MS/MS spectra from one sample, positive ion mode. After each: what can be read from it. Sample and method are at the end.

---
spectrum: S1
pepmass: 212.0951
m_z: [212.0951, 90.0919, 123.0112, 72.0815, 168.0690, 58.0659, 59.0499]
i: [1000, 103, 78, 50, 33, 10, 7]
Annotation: The ion is C7H18NO4S+. Class: Organic sulfonic acids and derivatives. Estimated probability 1.00. RT 303 s. Energy setting: 35.
Fragment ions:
  m/z 212.0951 C7H18NO4S+ precursor
  m/z 168.0690 C5H14NO3S+ loss of C2H4O
  m/z 123.0112 C3H7O3S+ loss of C4H11NO
  m/z 90.0919 C4H12NO+
  m/z 72.0815 C4H10N+
  m/z 59.0499 C3H7O+
  m/z 58.0659 C3H8N+
Chance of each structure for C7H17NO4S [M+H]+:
  C[N+](C)(CCO)CCCS(=O)(=O)[O-]: 0.30
  none of these: 0.70

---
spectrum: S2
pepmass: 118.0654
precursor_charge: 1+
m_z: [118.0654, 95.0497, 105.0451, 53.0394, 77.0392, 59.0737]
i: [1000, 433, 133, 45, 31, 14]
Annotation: Best ion formula, uncertain: C8H8N+. RT 304 s. Energy setting: 35.

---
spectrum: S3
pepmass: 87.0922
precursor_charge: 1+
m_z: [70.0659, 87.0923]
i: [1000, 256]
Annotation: C4H11N2+; most likely C4H10N2 as [M+H]+. No structure assigned. Estimated probability 0.85. RT 304 s. Energy setting: 35.
Fragment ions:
  m/z 87.0923 C4H11N2+ precursor
  m/z 70.0659 C4H8N+ loss of NH3
Chance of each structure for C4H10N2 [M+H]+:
  2-methylprop-1-ene-1,1-diamine, CC(C)=C(N)N: 0.11
  1-imino-2-methylpropan-2-amine, CC(C)(N)C=N: 0.04
  but-3-ene-1,1-diamine, C=CCC(N)N: 0.04
  2-(methylideneamino)propan-2-amine, C=NC(C)(C)N: 0.04
  pyrrolidin-3-amine, NC1CCNC1: 0.03
  none of these: 0.74

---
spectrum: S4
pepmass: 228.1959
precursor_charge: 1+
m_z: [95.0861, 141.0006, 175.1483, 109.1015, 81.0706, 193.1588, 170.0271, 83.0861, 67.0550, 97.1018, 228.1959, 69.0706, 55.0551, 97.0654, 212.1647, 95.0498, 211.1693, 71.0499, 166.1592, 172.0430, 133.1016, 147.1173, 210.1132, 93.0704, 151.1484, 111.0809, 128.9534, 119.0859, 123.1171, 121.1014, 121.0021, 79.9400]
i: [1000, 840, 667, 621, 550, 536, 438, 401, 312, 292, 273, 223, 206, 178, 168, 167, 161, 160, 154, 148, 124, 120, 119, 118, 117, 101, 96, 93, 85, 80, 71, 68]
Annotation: C13H26NO2+; most likely C13H25NO2 as [M+H]+. No structure assigned. Estimated probability 0.73. RT 304 s. Energy setting: 35.
Fragment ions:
  m/z 228.1959 C13H26NO2+ precursor
  m/z 212.1647 C12H22NO2+ loss of CH4
  m/z 211.1693 C13H23O2+ loss of NH3
  m/z 193.1588 C13H21O+ loss of H2O + NH3
  m/z 175.1483 C13H19+ loss of 2 H2O + NH3
  m/z 166.1592 C11H20N+ loss of C2H6O2
  m/z 151.1484 C11H19+ loss of C2H7NO2
  m/z 147.1173 C11H15+ loss of C2H11NO2
  m/z 133.1016 C10H13+ loss of C3H13NO2
  m/z 123.1171 C9H15+
  m/z 121.1014 C9H13+
  m/z 119.0859 C9H11+
  m/z 111.0809 C7H11O+
  m/z 109.1015 C8H13+
  m/z 97.1018 C7H13+
  m/z 97.0654 C6H9O+
  m/z 95.0861 C7H11+
  m/z 95.0498 C6H7O+
  m/z 93.0704 C7H9+
  m/z 83.0861 C6H11+
  m/z 81.0706 C6H9+
  m/z 71.0499 C4H7O+
  m/z 69.0706 C5H9+
  m/z 67.0550 C5H7+
  m/z 55.0551 C4H7+
Chance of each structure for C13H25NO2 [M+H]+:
  13-aminotridec-8-enoic acid, NCCCCC=CCCCCCCC(=O)O: 0.33
  none of these: 0.67

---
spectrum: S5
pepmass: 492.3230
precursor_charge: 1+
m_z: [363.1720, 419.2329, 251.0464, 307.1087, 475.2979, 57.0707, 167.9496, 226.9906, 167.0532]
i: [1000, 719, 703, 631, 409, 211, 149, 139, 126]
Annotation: C28H47NO4P+; most likely C28H43O4P as [M+NH4]+. No structure assigned. RT 306 s. Energy setting: 35.

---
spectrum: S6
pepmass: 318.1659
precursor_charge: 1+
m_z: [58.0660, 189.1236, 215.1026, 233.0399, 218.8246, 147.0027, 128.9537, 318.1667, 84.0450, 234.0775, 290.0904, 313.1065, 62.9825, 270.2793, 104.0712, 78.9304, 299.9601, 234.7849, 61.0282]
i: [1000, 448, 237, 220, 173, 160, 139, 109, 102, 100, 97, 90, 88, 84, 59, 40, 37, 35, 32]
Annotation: Precursor loses C5H7NO3 to 189.1236. Low-mass fragments fit 104.0712 C4H10NO2+, 84.0450 C4H6NO+. RT 308 s. Energy setting: 35.

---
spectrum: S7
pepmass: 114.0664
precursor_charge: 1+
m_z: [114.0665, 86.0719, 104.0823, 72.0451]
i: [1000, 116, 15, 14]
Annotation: Likely Creatinine, CN1CC(=O)NC1=N (C4H7N3O, [M+H]+). Estimated probability 0.71. RT 311 s. Energy setting: 35.
Fragment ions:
  m/z 114.0665 C4H8N3O+ precursor
  m/z 86.0719 C3H8N3+ loss of CO
  m/z 72.0451 C3H6NO+ loss of CH2N2
Chance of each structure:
  Creatinine, CN1CC(=O)NC1=N as [M+H]+: 0.71
  Creatine, CN(CC(=O)O)C(=N)N as [M+H-H2O]+: 0.05
  none of these: 0.24

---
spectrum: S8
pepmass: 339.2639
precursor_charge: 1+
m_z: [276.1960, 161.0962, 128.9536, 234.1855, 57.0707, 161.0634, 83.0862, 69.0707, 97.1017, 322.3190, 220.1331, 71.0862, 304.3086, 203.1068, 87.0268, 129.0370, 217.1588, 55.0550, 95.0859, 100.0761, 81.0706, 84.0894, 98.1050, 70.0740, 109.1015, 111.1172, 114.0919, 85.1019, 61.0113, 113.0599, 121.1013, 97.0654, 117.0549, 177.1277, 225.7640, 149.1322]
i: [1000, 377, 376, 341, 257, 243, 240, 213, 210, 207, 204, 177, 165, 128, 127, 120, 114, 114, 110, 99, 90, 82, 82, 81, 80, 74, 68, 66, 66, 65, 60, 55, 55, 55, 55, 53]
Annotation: Low-mass fragments fit 121.1013 C9H13+, 117.0549 C5H9O3+, 114.0919 C6H12NO+, 113.0599 C6H9O2+, 111.1172 C8H15+, 109.1015 C8H13+, 100.0761 C5H10NO+, 97.1017 C7H13+, 97.0654 C6H9O+, 95.0859 C7H11+, 85.1019 C6H13+, 83.0862 C6H11+, 81.0706 C6H9+, 71.0862 C5H11+. RT 312 s. Energy setting: 35.

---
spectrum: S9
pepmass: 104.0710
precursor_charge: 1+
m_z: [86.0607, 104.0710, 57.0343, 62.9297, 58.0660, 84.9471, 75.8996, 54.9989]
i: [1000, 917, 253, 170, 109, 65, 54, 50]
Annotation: Likely 3-aminoisobutanoic acid, CC(CN)C(=O)O (C4H9NO2, [M+H]+). Estimated probability 0.79. RT 313 s. Energy setting: 35.
Fragment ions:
  m/z 104.0710 C4H10NO2+ precursor
  m/z 86.0607 C4H8NO+ loss of H2O
  m/z 58.0660 C3H8N+ loss of CH2O2
  m/z 57.0343 C3H5O+ loss of CH5NO
Chance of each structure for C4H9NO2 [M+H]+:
  3-aminoisobutanoic acid, CC(CN)C(=O)O: 0.79
  none of these: 0.21

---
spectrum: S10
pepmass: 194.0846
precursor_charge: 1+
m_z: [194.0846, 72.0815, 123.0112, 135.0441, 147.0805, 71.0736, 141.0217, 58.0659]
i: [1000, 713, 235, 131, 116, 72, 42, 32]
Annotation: Best ion formula, uncertain: C7H16NO3S+. Estimated probability 0.77. RT 313 s. Energy setting: 35.
Fragment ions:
  m/z 194.0846 C7H16NO3S+ precursor
  m/z 123.0112 C3H7O3S+ loss of C4H9N
  m/z 72.0815 C4H10N+
  m/z 58.0659 C3H8N+

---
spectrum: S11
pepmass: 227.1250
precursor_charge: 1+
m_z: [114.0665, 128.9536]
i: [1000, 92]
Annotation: Best ion formula, uncertain: C8H15N6O2+. Estimated probability 0.54. RT 315 s. Energy setting: 35.
Fragment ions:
  m/z 114.0665 C4H8N3O+

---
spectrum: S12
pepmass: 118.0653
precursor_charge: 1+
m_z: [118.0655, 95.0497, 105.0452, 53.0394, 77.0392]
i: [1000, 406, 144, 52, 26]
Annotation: Best ion formula, uncertain: C8H8N+. RT 316 s. Energy setting: 35.

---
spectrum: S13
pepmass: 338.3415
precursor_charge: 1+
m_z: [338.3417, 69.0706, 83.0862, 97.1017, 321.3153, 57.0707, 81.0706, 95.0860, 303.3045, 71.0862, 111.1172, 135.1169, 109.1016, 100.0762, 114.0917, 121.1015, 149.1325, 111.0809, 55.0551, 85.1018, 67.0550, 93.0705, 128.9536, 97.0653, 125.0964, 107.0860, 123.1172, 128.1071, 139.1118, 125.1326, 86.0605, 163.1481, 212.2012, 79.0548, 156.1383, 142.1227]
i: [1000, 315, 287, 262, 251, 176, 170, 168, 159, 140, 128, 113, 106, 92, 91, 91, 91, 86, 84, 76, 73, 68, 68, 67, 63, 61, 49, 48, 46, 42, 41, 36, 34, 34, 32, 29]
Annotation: C22H44NO+; most likely C22H43NO as [M+H]+. No structure assigned. Class: Fatty Acyls. Estimated probability 0.95. RT 316 s. Energy setting: 35.
Fragment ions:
  m/z 338.3417 C22H44NO+ precursor
  m/z 321.3153 C22H41O+ loss of NH3
  m/z 212.2012 C13H26NO+
  m/z 163.1481 C12H19+
  m/z 156.1383 C9H18NO+
  m/z 149.1325 C11H17+
  m/z 142.1227 C8H16NO+
  m/z 139.1118 C9H15O+
  m/z 135.1169 C10H15+
  m/z 128.1071 C7H14NO+
  m/z 125.1326 C9H17+
  m/z 125.0964 C8H13O+
  m/z 123.1172 C9H15+
  m/z 121.1015 C9H13+
  m/z 114.0917 C6H12NO+
  m/z 111.1172 C8H15+
  m/z 111.0809 C7H11O+
  m/z 109.1016 C8H13+
  m/z 107.0860 C8H11+
  m/z 100.0762 C5H10NO+
  m/z 97.1017 C7H13+
  m/z 97.0653 C6H9O+
  m/z 95.0860 C7H11+
  m/z 93.0705 C7H9+
  m/z 86.0605 C4H8NO+
  m/z 85.1018 C6H13+
  m/z 83.0862 C6H11+
  m/z 81.0706 C6H9+
  m/z 79.0548 C6H7+
  m/z 71.0862 C5H11+
  m/z 69.0706 C5H9+
  m/z 67.0550 C5H7+
  m/z 57.0707 C4H9+
  m/z 55.0551 C4H7+

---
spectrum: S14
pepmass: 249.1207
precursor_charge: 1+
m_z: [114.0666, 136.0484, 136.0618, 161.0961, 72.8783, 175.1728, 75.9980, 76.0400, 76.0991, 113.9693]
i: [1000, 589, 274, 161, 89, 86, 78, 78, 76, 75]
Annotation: Low-mass fragments fit 136.0618 C5H6N5+, 114.0666 C4H8N3O+, 76.0400 C2H6NO2+. Often a marker: 136.0618 (protonated adenine); isomers are possible. RT 317 s. Energy setting: 35.

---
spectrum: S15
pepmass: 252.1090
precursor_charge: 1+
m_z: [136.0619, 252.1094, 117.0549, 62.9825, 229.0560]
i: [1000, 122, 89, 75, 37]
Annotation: Tentatively Deoxyadenosine, Nc1ncnc2c1ncn2C1CC(O)C(CO)O1 (C10H13N5O3, [M+H]+). Estimated probability 0.55. RT 317 s. Energy setting: 35.
Fragment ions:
  m/z 252.1094 C10H14N5O3+ precursor
  m/z 136.0619 C5H6N5+
  m/z 117.0549 C5H9O3+
Chance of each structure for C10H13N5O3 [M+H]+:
  Deoxyadenosine, Nc1ncnc2c1ncn2C1CC(O)C(CO)O1: 0.55
  5'-deoxyadenosine, CC1OC(n2cnc3c(N)ncnc32)C(O)C1O: 0.05
  none of these: 0.40

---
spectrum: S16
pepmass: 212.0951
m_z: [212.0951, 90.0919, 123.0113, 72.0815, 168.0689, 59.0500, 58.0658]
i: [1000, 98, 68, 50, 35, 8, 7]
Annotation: The ion is C7H18NO4S+. Class: Organic sulfonic acids and derivatives. Estimated probability 1.00. RT 318 s. Energy setting: 35.
Fragment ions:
  m/z 212.0951 C7H18NO4S+ precursor
  m/z 168.0689 C5H14NO3S+ loss of C2H4O
  m/z 123.0113 C3H7O3S+ loss of C4H11NO
  m/z 90.0919 C4H12NO+
  m/z 72.0815 C4H10N+
  m/z 59.0500 C3H7O+
  m/z 58.0658 C3H8N+
Chance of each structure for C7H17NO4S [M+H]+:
  C[N+](C)(CCO)CCCS(=O)(=O)[O-]: 0.30
  none of these: 0.70

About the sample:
MS platform: Q Exactive
Run type: standard
Material: standard mix of compounds in water
Method: HILIC positive mode DDA
Sample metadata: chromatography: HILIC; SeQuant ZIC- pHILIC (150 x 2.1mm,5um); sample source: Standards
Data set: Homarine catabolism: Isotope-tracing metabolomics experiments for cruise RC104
